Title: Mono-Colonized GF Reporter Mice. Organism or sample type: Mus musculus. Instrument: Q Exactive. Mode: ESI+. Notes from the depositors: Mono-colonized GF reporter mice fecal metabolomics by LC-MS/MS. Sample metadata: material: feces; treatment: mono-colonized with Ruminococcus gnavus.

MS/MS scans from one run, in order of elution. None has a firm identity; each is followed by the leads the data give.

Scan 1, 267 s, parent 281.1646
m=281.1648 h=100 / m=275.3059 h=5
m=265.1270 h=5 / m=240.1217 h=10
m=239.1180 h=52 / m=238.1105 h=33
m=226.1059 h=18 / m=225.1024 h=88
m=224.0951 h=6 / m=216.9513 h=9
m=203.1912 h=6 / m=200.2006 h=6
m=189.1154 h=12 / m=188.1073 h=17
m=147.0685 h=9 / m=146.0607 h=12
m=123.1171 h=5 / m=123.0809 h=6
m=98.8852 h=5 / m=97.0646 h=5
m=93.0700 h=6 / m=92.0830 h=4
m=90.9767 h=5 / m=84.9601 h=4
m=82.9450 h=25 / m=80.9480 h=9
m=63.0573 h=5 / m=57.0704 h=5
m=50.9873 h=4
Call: Ion formula probably C18H21N2O+.
Fragment ions: 57.0704 C4H9+ | 93.0700 C7H9+ | 97.0646 C6H9O+ | 123.0809 C8H11O+ | 123.1171 C9H15+ | 146.0607 C9H8NO+ | 147.0685 C9H9NO+• | 188.1073 C12H14NO+ | 189.1154 C12H15NO+• | 225.1024 C14H13N2O+ | 238.1105 C15H14N2O+• | 239.1180 C15H15N2O+ | 281.1648 C18H21N2O+ precursor

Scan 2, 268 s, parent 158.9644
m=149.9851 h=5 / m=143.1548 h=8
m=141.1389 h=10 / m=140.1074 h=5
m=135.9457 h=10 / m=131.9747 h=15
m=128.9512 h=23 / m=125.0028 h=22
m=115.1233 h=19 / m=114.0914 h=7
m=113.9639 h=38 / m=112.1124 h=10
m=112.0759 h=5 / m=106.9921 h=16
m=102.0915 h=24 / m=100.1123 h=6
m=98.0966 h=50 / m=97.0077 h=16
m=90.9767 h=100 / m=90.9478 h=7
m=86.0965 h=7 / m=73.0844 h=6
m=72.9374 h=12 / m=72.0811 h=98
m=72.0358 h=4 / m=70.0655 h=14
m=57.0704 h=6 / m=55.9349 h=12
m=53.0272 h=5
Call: Unassigned.

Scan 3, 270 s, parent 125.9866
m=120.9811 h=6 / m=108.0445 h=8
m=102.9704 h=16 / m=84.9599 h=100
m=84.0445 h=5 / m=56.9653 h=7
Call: Probably not a sample metabolite as such: calcium adduct ion, CaC3H4NO2+.

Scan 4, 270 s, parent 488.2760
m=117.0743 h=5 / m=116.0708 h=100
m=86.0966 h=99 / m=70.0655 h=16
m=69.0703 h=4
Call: Ion formula probably C26H38N3O6+.
Fragment ions: 69.0703 C5H9+ | 70.0655 C4H8N+ | 86.0966 C5H12N+ | 116.0708 C5H10NO2+

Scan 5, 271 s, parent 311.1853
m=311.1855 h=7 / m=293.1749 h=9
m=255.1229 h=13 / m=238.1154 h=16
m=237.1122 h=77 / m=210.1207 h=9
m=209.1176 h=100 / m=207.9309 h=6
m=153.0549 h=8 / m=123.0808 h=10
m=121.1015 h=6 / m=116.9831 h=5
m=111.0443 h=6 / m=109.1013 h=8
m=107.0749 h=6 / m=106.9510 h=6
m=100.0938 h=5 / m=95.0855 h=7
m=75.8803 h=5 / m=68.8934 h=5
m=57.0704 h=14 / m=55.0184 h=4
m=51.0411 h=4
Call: C17H27O5+; most likely C17H26O5 as [M+H]+. No structure assigned.
Fragment ions: 55.0184 C3H3O+ | 57.0704 C4H9+ | 95.0855 C7H11+ | 109.1013 C8H13+ | 111.0443 C6H7O2+ | 121.1015 C9H13+ | 123.0808 C8H11O+ | 153.0549 C8H9O3+ | 209.1176 C12H17O3+ | 237.1122 C13H17O4+ | 255.1229 C13H19O5+ | 293.1749 C17H25O4+ | 311.1855 C17H27O5+ precursor

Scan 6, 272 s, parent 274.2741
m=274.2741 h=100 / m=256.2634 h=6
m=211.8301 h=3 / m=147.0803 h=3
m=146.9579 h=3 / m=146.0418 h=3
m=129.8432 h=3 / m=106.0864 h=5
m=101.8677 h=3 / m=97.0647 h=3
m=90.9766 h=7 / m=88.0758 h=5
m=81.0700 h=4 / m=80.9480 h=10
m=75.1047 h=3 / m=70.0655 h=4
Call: Ion formula probably C16H36NO2+.

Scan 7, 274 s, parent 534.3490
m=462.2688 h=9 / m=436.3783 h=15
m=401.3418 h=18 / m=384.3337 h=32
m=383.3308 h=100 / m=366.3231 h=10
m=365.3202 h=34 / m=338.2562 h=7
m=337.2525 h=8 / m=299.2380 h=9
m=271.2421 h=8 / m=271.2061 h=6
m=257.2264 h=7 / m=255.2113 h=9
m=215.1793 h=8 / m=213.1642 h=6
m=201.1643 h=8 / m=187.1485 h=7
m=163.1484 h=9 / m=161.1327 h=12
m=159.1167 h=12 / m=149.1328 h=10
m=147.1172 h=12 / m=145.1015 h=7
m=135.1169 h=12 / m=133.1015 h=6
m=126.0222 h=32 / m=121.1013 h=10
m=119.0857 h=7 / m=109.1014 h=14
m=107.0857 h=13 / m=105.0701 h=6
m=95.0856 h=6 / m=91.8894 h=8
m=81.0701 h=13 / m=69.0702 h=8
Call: Small ions: 163.1484 C12H19+, 161.1327 C12H17+, 159.1167 C12H15+, 149.1328 C11H17+, 147.1172 C11H15+, 145.1015 C11H13+, 135.1169 C10H15+, 133.1015 C10H13+, 121.1013 C9H13+, 119.0857 C9H11+, 109.1014 C8H13+, 107.0857 C8H11+, 105.0701 C8H9+, 95.0856 C7H11+, 81.0701 C6H9+, 69.0702 C5H9+.

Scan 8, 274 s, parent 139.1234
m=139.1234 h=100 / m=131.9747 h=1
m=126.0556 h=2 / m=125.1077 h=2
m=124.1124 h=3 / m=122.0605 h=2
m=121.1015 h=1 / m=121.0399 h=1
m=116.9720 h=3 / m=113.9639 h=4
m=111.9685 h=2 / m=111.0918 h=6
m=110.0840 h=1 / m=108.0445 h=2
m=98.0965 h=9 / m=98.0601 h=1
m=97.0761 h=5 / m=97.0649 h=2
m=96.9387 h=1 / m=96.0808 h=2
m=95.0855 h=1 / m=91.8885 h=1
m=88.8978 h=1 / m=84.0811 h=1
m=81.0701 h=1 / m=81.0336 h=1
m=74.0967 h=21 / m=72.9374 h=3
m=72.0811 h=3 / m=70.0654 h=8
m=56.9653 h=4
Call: Ion formula probably C8H15N2+. The call may need more than this one scan.
Fragment ions: 70.0654 C4H8N+ | 72.0811 C4H10N+ | 74.0967 C4H12N+ | 81.0701 C6H9+ | 84.0811 C5H10N+ | 95.0855 C7H11+ | 96.0808 C6H10N+ | 97.0761 C5H9N2+ | 98.0965 C6H12N+ | 111.0918 C6H11N2+ | 125.1077 C7H13N2+ | 139.1234 C8H15N2+ precursor

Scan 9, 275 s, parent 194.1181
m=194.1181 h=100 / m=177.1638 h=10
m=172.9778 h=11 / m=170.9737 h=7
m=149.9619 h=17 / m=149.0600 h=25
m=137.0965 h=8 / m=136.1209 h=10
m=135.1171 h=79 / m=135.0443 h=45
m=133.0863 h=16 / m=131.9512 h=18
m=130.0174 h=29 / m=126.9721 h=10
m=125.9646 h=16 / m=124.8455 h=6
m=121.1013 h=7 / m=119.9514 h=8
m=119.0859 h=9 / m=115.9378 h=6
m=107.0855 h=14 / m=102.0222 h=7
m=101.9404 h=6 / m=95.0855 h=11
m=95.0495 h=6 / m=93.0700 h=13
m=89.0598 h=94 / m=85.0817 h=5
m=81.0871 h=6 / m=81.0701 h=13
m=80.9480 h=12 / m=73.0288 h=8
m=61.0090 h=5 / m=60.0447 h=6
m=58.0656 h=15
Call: Ion formula probably C11H16NO2+. This scan alone may not settle the call.
Fragment ions: 58.0656 C3H8N+ | 60.0447 C2H6NO+ | 73.0288 C3H5O2+ | 81.0701 C6H9+ | 93.0700 C7H9+ | 95.0495 C6H7O+ | 95.0855 C7H11+ | 107.0855 C8H11+ | 119.0859 C9H11+ | 121.1013 C9H13+ | 135.0443 C8H7O2+ | 135.1171 C10H15+ | 137.0965 C9H13O+ | 149.0600 C9H9O2+ | 194.1181 C11H16NO2+ precursor
Chance of each structure: (3-carboxyphenyl)methyl-trimethylazanium, C[N+](C)(C)Cc1cccc(C(=O)O)c1 as [M]+, p=0.24 | (4-carboxyphenyl)methyl-trimethylazanium, C[N+](C)(C)Cc1ccc(C(=O)O)cc1 as [M]+, p=0.13 | 1,3-Benzodioxolylbutanamine, CCC(N)Cc1ccc2c(c1)OCO2 as [M+H]+, p=0.05 | something else, p=0.58

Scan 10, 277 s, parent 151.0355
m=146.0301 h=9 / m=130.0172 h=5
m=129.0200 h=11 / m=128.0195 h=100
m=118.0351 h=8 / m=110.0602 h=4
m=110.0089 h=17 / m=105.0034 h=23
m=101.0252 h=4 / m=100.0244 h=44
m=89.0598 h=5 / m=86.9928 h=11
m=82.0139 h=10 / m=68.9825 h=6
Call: Probably not a sample metabolite as such: magnesium adduct ion, MgC5H7N2O2+.

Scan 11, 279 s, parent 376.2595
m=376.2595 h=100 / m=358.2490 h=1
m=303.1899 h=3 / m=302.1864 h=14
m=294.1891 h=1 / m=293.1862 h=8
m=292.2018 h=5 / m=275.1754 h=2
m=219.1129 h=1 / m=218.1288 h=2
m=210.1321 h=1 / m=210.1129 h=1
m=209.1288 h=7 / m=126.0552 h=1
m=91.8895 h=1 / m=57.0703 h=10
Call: Likely CC(C)(C)C(=O)Nc1cc(NC(=O)C(C)(C)C)cc(NC(=O)C(C)(C)C)c1 (C21H33N3O3, [M+H]+). Likely class: Benzene and substituted derivatives.
Fragment ions: 57.0703 C4H9+ (*C(C)(C)C) | 126.0552 C6H8NO2+ | 209.1288 C11H17N2O2+ | 210.1129 C11H16NO3+ | 218.1288 C12H16N3O+ | 219.1129 C12H15N2O2+ | 275.1754 C16H23N2O2+ (*c1cc(NC(=O)C(C)(C)C)cc(NC(=O)C(C)(C)C)c1) | 292.2018 C16H26N3O2+ (*Nc1cc(NC(=O)C(C)(C)C)cc(NC(=O)C(C)(C)C)c1) | 293.1862 C16H25N2O3+ | 302.1864 C17H24N3O2+ | 358.2490 C21H32N3O2+ | 376.2595 C21H34N3O3+ precursor
Chance of each structure for C21H33N3O3 [M+H]+: CC(C)(C)C(=O)Nc1cc(NC(=O)C(C)(C)C)cc(NC(=O)C(C)(C)C)c1, p=0.75 | something else, p=0.25

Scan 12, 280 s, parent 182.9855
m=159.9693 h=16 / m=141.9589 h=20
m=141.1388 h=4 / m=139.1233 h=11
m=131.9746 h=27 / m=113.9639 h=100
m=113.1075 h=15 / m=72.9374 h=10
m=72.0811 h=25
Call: Likely inorganic or metal-containing ion.

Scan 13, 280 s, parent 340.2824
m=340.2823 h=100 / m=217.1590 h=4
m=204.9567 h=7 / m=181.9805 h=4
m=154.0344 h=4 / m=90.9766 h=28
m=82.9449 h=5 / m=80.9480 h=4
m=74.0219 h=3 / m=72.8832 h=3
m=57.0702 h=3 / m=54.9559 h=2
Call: The ion is C18H39NNaO3+. Another ion of the same compound would help confirm this.

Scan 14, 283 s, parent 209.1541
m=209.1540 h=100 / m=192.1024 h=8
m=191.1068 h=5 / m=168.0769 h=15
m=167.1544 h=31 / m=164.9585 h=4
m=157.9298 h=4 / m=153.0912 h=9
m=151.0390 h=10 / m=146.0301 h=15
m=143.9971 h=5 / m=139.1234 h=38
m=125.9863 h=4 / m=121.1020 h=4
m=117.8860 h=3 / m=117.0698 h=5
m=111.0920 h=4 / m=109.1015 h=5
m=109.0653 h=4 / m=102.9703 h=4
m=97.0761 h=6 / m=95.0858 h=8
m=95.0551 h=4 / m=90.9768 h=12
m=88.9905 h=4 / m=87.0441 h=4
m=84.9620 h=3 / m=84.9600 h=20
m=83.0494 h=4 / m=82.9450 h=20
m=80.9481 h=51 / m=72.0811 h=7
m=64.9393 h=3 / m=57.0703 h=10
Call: The ion is C13H21O2+. This scan alone may not settle the call. Some main peaks are unassigned, so the spectrum may be mixed.

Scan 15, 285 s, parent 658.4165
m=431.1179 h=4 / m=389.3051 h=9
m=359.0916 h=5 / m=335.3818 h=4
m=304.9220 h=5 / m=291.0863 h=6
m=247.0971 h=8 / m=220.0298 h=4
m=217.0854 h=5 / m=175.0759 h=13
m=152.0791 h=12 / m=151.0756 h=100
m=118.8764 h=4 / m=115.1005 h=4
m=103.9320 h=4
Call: Tentative formulas, best first: C34H60NO11+ (57% of fragment height). Assuming C34H60NO11+: assigned ions: 389.3051 C25H41O3+, 291.0863 C15H15O6+, 247.0971 C14H15O4+, 220.0298 C3H10NO10+, 217.0854 C13H13O3+, 175.0759 C11H11O2+, 151.0756 C9H11O2+.
